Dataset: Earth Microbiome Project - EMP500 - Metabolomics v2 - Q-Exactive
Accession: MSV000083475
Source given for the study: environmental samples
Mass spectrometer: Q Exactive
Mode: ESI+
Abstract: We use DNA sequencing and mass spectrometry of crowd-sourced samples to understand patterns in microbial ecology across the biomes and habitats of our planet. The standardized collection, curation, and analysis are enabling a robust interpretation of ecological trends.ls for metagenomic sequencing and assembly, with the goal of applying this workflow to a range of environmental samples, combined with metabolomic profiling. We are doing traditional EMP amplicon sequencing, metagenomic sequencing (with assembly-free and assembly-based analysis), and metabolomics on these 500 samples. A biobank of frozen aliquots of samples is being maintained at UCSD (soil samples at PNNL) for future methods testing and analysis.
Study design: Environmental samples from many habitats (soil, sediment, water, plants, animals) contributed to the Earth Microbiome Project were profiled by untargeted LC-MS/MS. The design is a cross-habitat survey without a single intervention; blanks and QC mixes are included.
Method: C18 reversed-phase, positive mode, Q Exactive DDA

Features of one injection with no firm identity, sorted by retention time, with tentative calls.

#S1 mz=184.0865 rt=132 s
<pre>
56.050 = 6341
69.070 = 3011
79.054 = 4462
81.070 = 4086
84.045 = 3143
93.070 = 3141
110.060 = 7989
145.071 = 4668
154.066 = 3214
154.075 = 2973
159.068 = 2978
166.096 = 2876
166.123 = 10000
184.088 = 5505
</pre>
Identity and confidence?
Neutral losses: CH2O to 154.075. Small ions: 93.070 C7H9+, 81.070 C6H9+, 79.054 C6H7+, 56.050 C3H6N+.

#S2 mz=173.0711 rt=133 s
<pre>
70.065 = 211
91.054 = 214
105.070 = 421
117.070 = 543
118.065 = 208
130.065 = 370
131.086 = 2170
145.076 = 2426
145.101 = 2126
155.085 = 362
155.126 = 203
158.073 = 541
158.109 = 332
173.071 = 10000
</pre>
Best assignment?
Likely formula C10H8N2O ([M+H]+, ion C10H9N2O+).

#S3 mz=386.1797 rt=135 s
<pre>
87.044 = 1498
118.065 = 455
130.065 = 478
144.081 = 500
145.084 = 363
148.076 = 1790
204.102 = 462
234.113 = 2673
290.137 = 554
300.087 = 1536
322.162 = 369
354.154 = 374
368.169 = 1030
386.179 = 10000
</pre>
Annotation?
Neutral losses: H2O to 368.169, CH4O to 354.154, CH2O2 + H2O to 322.162. Small ions: 144.081 C10H10N+, 130.065 C9H8N+, 118.065 C8H8N+, 87.044 C4H7O2+.
